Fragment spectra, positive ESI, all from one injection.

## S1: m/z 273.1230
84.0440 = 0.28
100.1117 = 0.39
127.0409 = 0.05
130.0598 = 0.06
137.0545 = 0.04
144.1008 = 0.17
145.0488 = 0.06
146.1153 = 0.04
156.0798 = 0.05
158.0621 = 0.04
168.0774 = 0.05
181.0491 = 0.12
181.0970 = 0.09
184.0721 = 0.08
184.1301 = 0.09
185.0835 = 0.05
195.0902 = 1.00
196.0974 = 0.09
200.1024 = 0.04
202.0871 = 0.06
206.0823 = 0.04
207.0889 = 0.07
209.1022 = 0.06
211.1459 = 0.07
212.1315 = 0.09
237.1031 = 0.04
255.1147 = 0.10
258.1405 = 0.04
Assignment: Fragment formulas: 195.0902 C13H11N2+, 181.0970 C9H13N2O2+, 156.0798 C11H10N+, 84.0440 C4H6NO+. Best ion formula, uncertain: C15H17N2O3+. Observed at 3.2 min.

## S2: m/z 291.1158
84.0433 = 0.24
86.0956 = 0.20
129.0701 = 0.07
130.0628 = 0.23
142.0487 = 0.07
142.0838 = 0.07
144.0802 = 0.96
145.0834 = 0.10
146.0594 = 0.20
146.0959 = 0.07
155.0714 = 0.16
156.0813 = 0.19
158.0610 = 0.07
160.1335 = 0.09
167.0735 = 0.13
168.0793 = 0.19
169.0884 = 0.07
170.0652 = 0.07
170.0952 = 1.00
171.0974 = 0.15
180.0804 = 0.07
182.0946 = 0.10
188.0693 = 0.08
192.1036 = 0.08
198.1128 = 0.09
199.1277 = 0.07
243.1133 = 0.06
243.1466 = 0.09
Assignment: Peaks explained: 170.0952 C12H12N+, 168.0793 C12H10N+, 146.0594 C9H8NO+, 144.0802 C10H10N+, 86.0956 C5H12N+, 84.0433 C4H6NO+. Ion C15H19N2O2S+, likely [M+H]+ of C15H18N2O2S; structure open. Observed at 3.7 min.
Candidates for C15H18N2O2S [M+H]+, with the chance of each: CSCCC1NC(C(=O)O)Cc2c1[nH]c1ccccc21 (in silico), p=0.18; not listed, p=0.82

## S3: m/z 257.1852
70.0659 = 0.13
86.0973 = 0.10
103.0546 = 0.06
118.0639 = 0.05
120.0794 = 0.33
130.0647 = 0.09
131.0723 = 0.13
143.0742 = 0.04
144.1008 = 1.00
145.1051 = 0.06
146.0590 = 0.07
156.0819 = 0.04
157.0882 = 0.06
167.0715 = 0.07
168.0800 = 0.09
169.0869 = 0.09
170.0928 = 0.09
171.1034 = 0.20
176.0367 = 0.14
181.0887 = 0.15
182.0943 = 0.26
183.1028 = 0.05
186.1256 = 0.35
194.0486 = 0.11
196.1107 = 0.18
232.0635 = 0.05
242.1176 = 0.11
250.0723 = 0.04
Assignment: Ion C13H25N2O3+, likely [M+H]+ of C13H24N2O3; structure open. Likely class: Carboxylic acids and derivatives. This scan alone may not settle the call. Observed at 3.6 min.
Candidates for C13H24N2O3 [M+H]+, with the chance of each: CCOC(=O)C1CCCN1C(=O)C(N)C(C)CC, p=0.07; CCOC(=O)C1CCCN1C(=O)C(N)CC(C)C (in silico), p=0.06; not listed, p=0.87

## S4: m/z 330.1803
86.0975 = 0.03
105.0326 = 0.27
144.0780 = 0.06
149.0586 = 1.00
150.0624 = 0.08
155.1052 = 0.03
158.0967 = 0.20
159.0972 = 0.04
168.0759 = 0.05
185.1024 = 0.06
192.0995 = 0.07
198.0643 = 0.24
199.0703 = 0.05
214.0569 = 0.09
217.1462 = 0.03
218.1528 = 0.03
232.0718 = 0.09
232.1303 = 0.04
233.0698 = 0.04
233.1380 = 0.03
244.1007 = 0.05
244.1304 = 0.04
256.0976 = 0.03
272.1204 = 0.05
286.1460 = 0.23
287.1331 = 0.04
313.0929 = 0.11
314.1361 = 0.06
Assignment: Ion C18H24N3O3+, likely [M+H]+ of C18H23N3O3; structure open. Observed at 3.7 min.

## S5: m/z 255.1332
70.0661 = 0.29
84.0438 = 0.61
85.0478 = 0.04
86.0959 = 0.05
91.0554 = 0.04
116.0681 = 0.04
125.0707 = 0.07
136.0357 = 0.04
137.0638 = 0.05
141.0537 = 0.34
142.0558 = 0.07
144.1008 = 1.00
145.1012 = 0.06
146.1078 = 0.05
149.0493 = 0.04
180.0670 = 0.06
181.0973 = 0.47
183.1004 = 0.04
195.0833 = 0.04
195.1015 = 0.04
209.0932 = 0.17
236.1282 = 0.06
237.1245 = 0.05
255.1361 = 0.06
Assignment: [M+H]+ of C12H18N2O4; a weak lead is CCOC(=O)C1CCCN1C(=O)C1CCC(=O)N1 or something close to it. Likely class: Carboxylic acids and derivatives. Observed at 3.2 min.
Candidates for C12H18N2O4 [M+H]+, with the chance of each: CCOC(=O)C1CCCN1C(=O)C1CCC(=O)N1, p=0.69; not listed, p=0.31

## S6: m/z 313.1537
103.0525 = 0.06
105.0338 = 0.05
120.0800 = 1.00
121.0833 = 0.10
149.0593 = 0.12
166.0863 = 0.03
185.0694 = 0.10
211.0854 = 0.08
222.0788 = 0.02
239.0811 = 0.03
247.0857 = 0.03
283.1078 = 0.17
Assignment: [M+H]+ of C18H20N2O3; a weak lead is Phe-Phe, NC(Cc1ccccc1)C(=O)NC(Cc1ccccc1)C(=O)O or something close to it. Likely class: Carboxylic acids and derivatives. Observed at 3.7 min.
Candidates for C18H20N2O3 [M+H]+, with the chance of each: Phe-Phe, NC(Cc1ccccc1)C(=O)NC(Cc1ccccc1)C(=O)O, p=0.62; NC(Cc1ccccc1)C(=O)NCCOC(=O)c1ccccc1 (in silico), p=0.04; not listed, p=0.34

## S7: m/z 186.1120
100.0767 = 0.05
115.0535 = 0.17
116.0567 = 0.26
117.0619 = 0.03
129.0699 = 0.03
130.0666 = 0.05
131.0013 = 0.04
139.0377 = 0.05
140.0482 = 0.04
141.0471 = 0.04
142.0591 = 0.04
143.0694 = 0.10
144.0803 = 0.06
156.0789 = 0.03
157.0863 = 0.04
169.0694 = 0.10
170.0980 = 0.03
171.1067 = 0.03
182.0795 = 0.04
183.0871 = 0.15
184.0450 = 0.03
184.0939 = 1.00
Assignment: Ion formula C9H16NO3+; adduct and structure open. This scan alone may not settle the call. Much of the strong signal is not assigned to this ion. Observed at 3.4 min.

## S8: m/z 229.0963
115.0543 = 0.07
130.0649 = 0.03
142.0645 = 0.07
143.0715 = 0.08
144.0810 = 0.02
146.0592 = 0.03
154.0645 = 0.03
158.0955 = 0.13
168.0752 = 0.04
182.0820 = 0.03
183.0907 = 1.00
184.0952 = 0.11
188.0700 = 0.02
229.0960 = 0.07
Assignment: [M+H]+ of C13H12N2O2, probably CC1=NC(C(=O)O)Cc2c1[nH]c1ccccc21. Observed at 2.8 min.
Candidates for C13H12N2O2 [M+H]+, with the chance of each: CC1=NC(C(=O)O)Cc2c1[nH]c1ccccc21, p=0.70; not listed, p=0.30

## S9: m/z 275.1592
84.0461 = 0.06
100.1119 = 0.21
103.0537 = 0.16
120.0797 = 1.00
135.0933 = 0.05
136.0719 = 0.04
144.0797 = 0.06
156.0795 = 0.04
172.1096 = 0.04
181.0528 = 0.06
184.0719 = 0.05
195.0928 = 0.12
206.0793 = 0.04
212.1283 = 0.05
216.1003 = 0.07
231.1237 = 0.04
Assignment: Ranked ion formulas (unconfirmed): C12H23N2O5+ (score 0.52, explains 56%). If right, neutral C12H22N2O5, [M+H]+. Assuming C12H23N2O5+: peaks explained: 156.0795 C11H10N+, 144.0797 C10H10N+, 120.0797 C8H10N+, 103.0537 C8H7+, 100.1119 C6H14N+. Observed at 3.2 min.

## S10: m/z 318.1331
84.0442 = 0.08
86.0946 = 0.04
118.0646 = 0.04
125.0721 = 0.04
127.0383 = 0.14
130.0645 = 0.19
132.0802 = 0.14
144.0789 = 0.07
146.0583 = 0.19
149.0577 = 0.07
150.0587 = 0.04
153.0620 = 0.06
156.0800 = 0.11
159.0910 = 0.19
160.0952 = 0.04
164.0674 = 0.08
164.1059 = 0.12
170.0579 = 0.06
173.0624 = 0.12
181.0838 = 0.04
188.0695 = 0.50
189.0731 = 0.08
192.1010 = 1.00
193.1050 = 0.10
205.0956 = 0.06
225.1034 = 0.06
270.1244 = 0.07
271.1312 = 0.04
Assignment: Ion C17H20NO5+, likely [M+H]+ of C17H19NO5; structure open. Observed at 3.5 min.

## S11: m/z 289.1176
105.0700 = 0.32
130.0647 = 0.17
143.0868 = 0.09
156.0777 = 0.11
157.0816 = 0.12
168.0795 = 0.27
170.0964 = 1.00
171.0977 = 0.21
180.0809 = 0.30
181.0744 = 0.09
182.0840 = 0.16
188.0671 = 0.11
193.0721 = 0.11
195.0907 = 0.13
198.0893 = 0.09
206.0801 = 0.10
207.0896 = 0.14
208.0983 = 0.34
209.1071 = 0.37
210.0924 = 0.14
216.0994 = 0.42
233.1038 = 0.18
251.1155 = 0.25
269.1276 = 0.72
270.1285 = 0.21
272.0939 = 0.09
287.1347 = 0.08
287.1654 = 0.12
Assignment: Ion C15H17N2O4+, likely [M+H]+ of C15H16N2O4; structure open. Observed at 3.2 min.
Candidates for C15H16N2O4 [M+H]+, with the chance of each: O=C(O)CCC1NC(C(=O)O)Cc2c1[nH]c1ccccc21, p=0.41; O=C(O)CCC1(C(=O)O)NCCc2c1[nH]c1ccccc21, p=0.11; not listed, p=0.48

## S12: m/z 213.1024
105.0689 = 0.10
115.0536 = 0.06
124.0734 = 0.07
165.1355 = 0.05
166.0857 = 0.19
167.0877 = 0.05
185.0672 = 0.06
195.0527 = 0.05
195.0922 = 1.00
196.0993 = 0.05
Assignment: Best ion formula, uncertain: C13H13N2O+. The call may need more than this one scan. Observed at 3.5 min.

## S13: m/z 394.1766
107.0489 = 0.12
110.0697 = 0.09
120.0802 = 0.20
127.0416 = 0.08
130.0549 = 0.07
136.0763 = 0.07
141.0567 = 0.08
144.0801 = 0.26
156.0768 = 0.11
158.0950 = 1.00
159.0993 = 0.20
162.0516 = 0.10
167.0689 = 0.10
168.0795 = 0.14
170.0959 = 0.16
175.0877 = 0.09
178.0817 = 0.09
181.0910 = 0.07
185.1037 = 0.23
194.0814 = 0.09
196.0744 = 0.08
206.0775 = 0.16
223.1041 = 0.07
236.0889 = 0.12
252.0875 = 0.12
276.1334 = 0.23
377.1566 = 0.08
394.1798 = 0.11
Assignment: Fragments with one fitting formula: 170.0959 C12H12N+, 158.0950 C11H12N+, 144.0801 C10H10N+, 120.0802 C8H10N+, 107.0489 C7H7O+. Observed at 3.8 min.

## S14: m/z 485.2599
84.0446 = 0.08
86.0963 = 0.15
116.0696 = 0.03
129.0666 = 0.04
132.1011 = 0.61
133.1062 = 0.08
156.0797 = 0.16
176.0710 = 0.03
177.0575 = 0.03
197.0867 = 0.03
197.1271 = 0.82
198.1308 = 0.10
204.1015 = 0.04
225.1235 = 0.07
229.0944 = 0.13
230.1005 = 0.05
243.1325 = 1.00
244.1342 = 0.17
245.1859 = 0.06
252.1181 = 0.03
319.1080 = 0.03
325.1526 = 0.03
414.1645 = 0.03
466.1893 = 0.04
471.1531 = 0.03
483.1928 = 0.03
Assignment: Best ion formula, uncertain: C22H37N4O8+. Observed at 3.0 min.

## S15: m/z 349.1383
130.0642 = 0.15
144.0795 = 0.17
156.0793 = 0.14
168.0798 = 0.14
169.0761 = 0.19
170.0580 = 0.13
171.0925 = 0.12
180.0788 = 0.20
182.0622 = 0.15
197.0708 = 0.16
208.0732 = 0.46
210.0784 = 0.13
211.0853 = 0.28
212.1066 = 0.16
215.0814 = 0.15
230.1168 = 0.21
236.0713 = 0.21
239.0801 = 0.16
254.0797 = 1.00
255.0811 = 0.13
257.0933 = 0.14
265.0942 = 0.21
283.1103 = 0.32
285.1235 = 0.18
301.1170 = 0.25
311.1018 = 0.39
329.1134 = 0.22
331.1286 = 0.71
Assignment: Assigned ions: 331.1286 C17H19N2O5+, 301.1170 C16H17N2O4+, 254.0797 C15H12NO3+, 211.0853 C13H11N2O+. Ion C17H21N2O6+, likely [M+H]+ of C17H20N2O6; structure open. Observed at 2.9 min.

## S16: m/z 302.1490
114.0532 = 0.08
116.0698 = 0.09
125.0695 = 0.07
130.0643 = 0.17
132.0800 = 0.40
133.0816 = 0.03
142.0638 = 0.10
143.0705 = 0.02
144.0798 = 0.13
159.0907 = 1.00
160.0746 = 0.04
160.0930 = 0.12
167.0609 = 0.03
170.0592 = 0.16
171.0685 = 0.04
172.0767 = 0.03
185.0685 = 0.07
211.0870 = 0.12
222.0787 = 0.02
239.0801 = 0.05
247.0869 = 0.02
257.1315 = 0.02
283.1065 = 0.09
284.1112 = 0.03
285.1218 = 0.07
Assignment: Assigned ions: 170.0592 C11H8NO+, 159.0907 C10H11N2+, 144.0798 C10H10N+, 142.0638 C10H8N+, 132.0800 C9H10N+, 130.0643 C9H8N+. [M+H]+ of C16H19N3O3; probably trp-pro, NC(Cc1c[nH]c2ccccc12)C(=O)N1CCCC1C(=O)O or a near isomer. Likely class: Carboxylic acids and derivatives. Observed at 3.3 min.
Candidates for C16H19N3O3 [M+H]+, with the chance of each: trp-pro, NC(Cc1c[nH]c2ccccc12)C(=O)N1CCCC1C(=O)O, p=0.82; not listed, p=0.18

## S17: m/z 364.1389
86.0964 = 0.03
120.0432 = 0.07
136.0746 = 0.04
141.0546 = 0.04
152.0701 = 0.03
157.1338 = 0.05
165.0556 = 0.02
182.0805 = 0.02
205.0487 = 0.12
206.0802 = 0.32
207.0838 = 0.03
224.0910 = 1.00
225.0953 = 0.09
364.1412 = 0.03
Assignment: Best ion formula, uncertain: C18H22NO7+. Observed at 3.1 min.

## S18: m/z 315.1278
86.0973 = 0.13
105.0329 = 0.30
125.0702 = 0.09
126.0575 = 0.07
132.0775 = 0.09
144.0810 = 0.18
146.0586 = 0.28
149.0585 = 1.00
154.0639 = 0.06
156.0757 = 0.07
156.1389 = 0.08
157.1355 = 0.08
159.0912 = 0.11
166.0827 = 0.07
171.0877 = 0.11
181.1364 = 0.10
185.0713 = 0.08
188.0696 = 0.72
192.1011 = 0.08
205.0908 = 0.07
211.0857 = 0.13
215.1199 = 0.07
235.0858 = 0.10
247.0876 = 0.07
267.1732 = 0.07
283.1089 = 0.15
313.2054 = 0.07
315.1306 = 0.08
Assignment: Fragments with one fitting formula: 159.0912 C10H11N2+, 156.0757 C6H10N3O2+, 125.0702 C6H9N2O+. Observed at 3.6 min.

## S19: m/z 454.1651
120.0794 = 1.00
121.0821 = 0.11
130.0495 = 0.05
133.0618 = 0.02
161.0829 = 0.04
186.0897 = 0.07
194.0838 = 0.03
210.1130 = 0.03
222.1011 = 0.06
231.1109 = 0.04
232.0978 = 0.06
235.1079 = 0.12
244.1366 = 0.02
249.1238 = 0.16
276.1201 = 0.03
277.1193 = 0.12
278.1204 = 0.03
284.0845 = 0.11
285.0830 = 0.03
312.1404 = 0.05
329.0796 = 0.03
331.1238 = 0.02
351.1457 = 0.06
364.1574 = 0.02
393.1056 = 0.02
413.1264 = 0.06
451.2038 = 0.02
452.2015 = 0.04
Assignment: Ion C20H28N3O7S+, likely [M+H]+ of C20H27N3O7S; structure open. Likely class: Carboxylic acids and derivatives. Observed at 3.0 min.
Candidates for C20H27N3O7S [M+H]+, with the chance of each: C=CC[S+]([O-])CC(NC(=O)C(Cc1ccccc1)NC(=O)CCC(N)C(=O)O)C(=O)O (in silico), p=0.16; not listed, p=0.84

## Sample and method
Source given for the study: food fermentation metagenome
Instrument: maXis
Preparation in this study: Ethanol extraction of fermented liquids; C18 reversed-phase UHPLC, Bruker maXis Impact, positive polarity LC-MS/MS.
Material: Teriyaki_sauce
Extract: ethanol
Method: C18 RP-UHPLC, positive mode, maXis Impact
Food ontology: plant
Setting: food
Study: GFOP - Food - Plate3 fermentedLQ
Repository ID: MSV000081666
